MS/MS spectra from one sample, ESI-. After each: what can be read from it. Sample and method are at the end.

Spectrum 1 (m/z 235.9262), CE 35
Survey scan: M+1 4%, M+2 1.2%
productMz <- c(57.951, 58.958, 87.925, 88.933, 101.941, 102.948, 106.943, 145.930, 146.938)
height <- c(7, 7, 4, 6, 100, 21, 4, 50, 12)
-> Reads as inorganic or metal-containing ion. Eluted at 136 s.

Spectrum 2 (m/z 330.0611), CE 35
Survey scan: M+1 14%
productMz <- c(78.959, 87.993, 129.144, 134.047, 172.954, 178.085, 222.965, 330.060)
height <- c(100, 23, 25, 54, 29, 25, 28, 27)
annotation <- c("O3P-", NA, NA, "C5H4N5-", NA, "C8H10N4O-•", NA, "C10H13N5O6P- (precursor)")
-> [M-H]- of C10H14N5O6P; a weak lead is Deoxyadenosine monophosphate, Nc1ncnc2c1ncn2C1CC(O)C(COP(=O)(O)O)O1 or something close to it. Eluted at 134 s.
Chance of each structure for C10H14N5O6P [M-H]-: 0.49 Deoxyadenosine monophosphate, Nc1ncnc2c1ncn2C1CC(O)C(COP(=O)(O)O)O1; 0.04 Nc1ncnc2c1ncn2C1OC(COP(=O)(O)O)CC1O; 0.03 Nc1ncnc2c1ncn2C1CC(OP(=O)(O)O)C(CO)O1; 0.44 none of these

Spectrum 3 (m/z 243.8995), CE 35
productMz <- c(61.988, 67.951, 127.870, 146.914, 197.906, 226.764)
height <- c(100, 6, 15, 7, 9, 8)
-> Reads as inorganic or metal-containing ion. Eluted at 133 s.

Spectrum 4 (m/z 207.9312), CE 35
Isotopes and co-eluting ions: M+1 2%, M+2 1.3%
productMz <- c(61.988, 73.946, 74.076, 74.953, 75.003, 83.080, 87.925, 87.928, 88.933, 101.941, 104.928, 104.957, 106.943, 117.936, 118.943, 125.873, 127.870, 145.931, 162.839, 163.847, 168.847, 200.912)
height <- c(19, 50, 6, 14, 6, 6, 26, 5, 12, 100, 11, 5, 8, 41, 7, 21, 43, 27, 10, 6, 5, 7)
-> Reads as inorganic or metal-containing ion. Eluted at 133 s.

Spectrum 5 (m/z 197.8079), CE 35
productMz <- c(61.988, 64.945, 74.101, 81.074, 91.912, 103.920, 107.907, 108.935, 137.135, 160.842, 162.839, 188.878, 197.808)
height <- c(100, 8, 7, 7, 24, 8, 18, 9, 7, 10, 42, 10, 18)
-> Reads as inorganic or metal-containing ion. The spectrum may be mixed. Eluted at 135 s.

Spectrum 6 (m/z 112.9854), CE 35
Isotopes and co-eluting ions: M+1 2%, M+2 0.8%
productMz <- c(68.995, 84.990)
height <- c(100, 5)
annotation <- c("CF3- loss of CO2", "CF3O- loss of CO")
-> Tentatively Trifluoroacetic acid, O=C(O)C(F)(F)F (C2HF3O2, [M-H]-). Eluted at 131 s.
Chance of each structure for C2HF3O2 [M-H]-: 0.60 Trifluoroacetic acid, O=C(O)C(F)(F)F; 0.40 none of these

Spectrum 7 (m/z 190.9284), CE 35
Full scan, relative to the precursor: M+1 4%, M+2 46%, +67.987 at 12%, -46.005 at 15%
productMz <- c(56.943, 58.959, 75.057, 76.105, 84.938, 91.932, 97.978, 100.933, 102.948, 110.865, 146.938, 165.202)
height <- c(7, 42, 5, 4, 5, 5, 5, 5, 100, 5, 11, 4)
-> Reads as inorganic or metal-containing ion. Eluted at 132 s.

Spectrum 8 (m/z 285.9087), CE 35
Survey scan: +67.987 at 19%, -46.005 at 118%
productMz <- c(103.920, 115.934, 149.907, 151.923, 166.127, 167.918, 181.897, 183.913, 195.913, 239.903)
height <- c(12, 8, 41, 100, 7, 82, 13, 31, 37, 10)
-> Reads as inorganic or metal-containing ion. Eluted at 134 s.

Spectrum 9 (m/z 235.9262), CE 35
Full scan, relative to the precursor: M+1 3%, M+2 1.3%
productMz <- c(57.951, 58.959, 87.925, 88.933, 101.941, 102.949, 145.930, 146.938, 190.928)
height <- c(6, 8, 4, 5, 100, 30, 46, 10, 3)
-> Reads as inorganic or metal-containing ion. Eluted at 131 s.

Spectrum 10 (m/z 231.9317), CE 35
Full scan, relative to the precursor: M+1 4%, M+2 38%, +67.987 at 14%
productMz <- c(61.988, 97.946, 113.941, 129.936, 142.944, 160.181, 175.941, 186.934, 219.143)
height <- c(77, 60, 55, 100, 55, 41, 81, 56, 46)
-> Reads as inorganic or metal-containing ion. Eluted at 132 s.

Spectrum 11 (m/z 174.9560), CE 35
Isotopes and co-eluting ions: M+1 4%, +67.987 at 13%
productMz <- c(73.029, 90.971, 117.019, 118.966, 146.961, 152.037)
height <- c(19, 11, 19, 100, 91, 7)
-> Probably not a sample metabolite as such: calcium adduct ion, CaC3H3O6-. Eluted at 131 s.

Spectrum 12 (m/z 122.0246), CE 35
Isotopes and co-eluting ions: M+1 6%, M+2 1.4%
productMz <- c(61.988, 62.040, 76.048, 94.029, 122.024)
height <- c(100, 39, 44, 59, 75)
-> Tentative composition C6H4NO2-. A better scan would help confirm this. Much of the strong signal is not assigned to this ion. Eluted at 137 s.

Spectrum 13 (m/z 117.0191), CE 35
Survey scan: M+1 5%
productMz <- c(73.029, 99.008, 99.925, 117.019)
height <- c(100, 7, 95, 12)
annotation <- c("C3H5O2- loss of CO2", "C4H3O3- loss of H2O", NA, "C4H5O4- (precursor)")
-> [M-H]- of C4H6O4, probably Succinic acid, O=C(O)CCC(=O)O. Eluted at 136 s.
Chance of each structure for C4H6O4 [M-H]-: 0.75 Succinic acid, O=C(O)CCC(=O)O; 0.25 none of these

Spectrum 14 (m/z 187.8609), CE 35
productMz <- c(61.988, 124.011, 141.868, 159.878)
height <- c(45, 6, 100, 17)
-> Reads as inorganic or metal-containing ion. A better scan would help confirm this. Eluted at 133 s.

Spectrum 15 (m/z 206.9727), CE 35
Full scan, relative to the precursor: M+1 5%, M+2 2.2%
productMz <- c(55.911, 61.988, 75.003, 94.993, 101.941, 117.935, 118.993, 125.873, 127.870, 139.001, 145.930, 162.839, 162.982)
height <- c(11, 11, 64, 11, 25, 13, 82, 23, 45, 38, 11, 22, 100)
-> Reads as inorganic or metal-containing ion. Eluted at 135 s.

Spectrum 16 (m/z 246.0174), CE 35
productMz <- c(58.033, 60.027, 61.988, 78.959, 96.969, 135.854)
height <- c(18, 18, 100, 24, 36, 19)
annotation <- c(NA, NA, NA, "O3P-", "H2O4P-", NA)
-> Tentative composition C8H9NO6P-. The spectrum may be mixed. Eluted at 134 s.

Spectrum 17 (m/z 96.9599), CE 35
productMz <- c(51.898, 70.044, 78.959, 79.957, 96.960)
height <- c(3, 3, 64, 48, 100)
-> Reads as inorganic or metal-containing ion. Eluted at 132 s.

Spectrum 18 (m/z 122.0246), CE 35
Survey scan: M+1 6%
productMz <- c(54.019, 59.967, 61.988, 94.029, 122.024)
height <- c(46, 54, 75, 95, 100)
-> Tentative composition C6H4NO2-. A better scan would help confirm this. Eluted at 132 s.

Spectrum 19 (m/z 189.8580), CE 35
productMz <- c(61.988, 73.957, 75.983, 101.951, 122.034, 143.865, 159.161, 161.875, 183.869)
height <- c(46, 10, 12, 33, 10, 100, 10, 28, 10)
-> Reads as inorganic or metal-containing ion. Eluted at 135 s.

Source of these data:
Species: Vibrio cholerae
Instrument: Thermo Fusion Orbitrap
Sample: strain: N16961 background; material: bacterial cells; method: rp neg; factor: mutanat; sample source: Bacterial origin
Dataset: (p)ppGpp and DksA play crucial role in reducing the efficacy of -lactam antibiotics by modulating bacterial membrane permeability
